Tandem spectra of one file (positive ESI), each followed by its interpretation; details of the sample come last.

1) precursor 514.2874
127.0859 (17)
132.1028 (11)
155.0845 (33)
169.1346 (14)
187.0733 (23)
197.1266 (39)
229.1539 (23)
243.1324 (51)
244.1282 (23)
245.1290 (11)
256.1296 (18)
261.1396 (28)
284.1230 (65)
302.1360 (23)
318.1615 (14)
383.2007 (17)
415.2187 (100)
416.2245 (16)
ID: Likely formula C23H39N5O8 ([M+H]+, ion C23H40N5O8+). A better scan would help confirm this. Estimated probability 0.90. It comes off at 132 s.
Peaks: 127.0859: C6H11N2O+; 132.1028: C6H14NO2+; 155.0845: C12H11+; 169.1346: C9H17N2O+; 229.1539: C11H21N2O3+; 244.1282: C10H18N3O4+; 256.1296: C11H18N3O4+; 261.1396: C18H17N2+; 302.1360: C12H20N3O6+; 318.1615: C8H24N5O8+; 415.2187: C18H31N4O7+ (C5H9NO lost)

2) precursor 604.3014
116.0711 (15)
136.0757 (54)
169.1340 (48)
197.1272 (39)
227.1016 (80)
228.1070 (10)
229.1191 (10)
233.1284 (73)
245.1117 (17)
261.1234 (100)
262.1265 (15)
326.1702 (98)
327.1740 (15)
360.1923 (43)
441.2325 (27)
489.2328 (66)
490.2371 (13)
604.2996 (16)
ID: [M+H]+ of C29H41N5O9; probably beta-casochemotide-1, CC(C)C(NC(=O)C1CCCN1C(=O)C(N)Cc1ccc(O)cc1)C(=O)NC(CCC(=O)O)C(=O)N1CCCC1C(=O)O or a near isomer. Likely class: Polypeptides. Estimated probability 0.74. It comes off at 134 s.
Peaks: 116.0711: C5H10NO2+; 136.0757: C8H10NO+; 169.1340: C9H17N2O+; 197.1272: C10H17N2O2+; 227.1016: C10H15N2O4+; 229.1191: C10H17N2O4+; 233.1284: C13H17N2O2+; 261.1234: C14H17N2O3+; 489.2328: C24H33N4O7+; 604.2996: C29H42N5O9+ (precursor)
Chance of each structure for C29H41N5O9 [M+H]+: beta-casochemotide-1, CC(C)C(NC(=O)C1CCCN1C(=O)C(N)Cc1ccc(O)cc1)C(=O)NC(CCC(=O)O)C(=O)N1CCCC1C(=O)O: 0.74; none of these: 0.26

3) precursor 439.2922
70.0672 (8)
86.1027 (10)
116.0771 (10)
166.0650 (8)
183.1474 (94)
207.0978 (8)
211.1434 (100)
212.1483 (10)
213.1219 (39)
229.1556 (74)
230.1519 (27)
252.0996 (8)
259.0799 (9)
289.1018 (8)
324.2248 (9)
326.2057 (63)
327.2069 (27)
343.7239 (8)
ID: Tentative composition C22H39N4O5+. Estimated probability 0.53. It comes off at 135 s.
Peaks: 166.0650: C12H8N+; 183.1474: C10H19N2O+; 207.0978: C7H15N2O5+; 211.1434: C11H19N2O2+; 213.1219: C10H17N2O3+; 229.1556: C11H21N2O3+; 252.0996: C11H14N3O4+; 324.2248: C17H30N3O3+; 326.2057: C16H28N3O4+

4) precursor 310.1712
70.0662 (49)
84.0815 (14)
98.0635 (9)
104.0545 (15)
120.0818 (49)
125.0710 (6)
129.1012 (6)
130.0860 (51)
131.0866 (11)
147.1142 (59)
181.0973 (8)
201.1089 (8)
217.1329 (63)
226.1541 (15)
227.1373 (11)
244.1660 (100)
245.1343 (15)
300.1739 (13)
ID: Tentative composition C19H21FN3+. A better scan would help confirm this. Much of the strong signal is not assigned to this ion. It comes off at 136 s.

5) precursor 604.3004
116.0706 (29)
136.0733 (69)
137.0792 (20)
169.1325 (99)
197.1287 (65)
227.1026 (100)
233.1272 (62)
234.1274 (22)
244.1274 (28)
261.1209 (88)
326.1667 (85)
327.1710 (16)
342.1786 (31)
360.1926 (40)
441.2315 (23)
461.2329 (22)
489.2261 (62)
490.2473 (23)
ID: Likely formula C29H41N5O9 ([M+H]+, ion C29H42N5O9+). A better scan would help confirm this. Estimated probability 0.80. It comes off at 136 s.
Peaks: 116.0706: C5H10NO2+; 169.1325: C9H17N2O+; 197.1287: C10H17N2O2+; 227.1026: C10H15N2O4+; 234.1274: C17H16N+; 461.2329: C24H33N2O7+; 489.2261: C25H33N2O8+
Chance of each structure for C29H41N5O9 [M+H]+: beta-casochemotide-1, CC(C)C(NC(=O)C1CCCN1C(=O)C(N)Cc1ccc(O)cc1)C(=O)NC(CCC(=O)O)C(=O)N1CCCC1C(=O)O: 0.39; none of these: 0.61

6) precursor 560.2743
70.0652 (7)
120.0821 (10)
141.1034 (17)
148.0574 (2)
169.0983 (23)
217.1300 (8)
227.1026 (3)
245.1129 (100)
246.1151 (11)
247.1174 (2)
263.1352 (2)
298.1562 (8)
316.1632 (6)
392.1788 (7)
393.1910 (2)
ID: [M+H]+ of C27H37N5O8; probably CC(N)C(=O)N1CCCC1C(=O)NC(Cc1ccccc1)C(=O)N1CCCC1C(=O)NC(CCC(=O)O)C(=O)O or a near isomer. Likely class: Polypeptides. Estimated probability 0.77. It comes off at 136 s.
Peaks: 70.0652: C4H8N+; 120.0821: C8H10N+; 141.1034: C7H13N2O+; 169.0983: C8H13N2O2+; 217.1300: C8H17N4O3+; 245.1129: C10H17N2O5+
Chance of each structure for C27H37N5O8 [M+H]+: CC(N)C(=O)N1CCCC1C(=O)NC(Cc1ccccc1)C(=O)N1CCCC1C(=O)NC(CCC(=O)O)C(=O)O: 0.77; none of these: 0.23

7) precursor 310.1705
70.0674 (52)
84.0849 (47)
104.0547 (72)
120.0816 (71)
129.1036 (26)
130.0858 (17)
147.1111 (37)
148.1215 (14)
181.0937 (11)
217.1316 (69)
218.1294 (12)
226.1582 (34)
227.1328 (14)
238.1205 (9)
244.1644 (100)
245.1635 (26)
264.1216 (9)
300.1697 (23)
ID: Tentative composition C19H21FN3+. A better scan would help confirm this. Much of the strong signal is not assigned to this ion. It comes off at 138 s.

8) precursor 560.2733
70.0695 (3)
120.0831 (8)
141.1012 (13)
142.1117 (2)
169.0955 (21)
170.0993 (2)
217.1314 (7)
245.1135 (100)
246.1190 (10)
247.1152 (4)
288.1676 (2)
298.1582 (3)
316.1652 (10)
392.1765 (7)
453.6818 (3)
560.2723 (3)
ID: [M+H]+ of C27H37N5O8; probably CC(N)C(=O)N1CCCC1C(=O)NC(Cc1ccccc1)C(=O)N1CCCC1C(=O)NC(CCC(=O)O)C(=O)O or a near isomer. Likely class: Polypeptides. Estimated probability 0.76. It comes off at 138 s.
Peaks: 141.1012: C7H13N2O+; 245.1135: C10H17N2O5+; 392.1765: C14H26N5O8+; 560.2723: C27H38N5O8+ (precursor)
Chance of each structure for C27H37N5O8 [M+H]+: CC(N)C(=O)N1CCCC1C(=O)NC(Cc1ccccc1)C(=O)N1CCCC1C(=O)NC(CCC(=O)O)C(=O)O: 0.76; none of these: 0.24

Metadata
Sample origin: Pseudomonas aeruginosa
Instrument: microTOF LC
This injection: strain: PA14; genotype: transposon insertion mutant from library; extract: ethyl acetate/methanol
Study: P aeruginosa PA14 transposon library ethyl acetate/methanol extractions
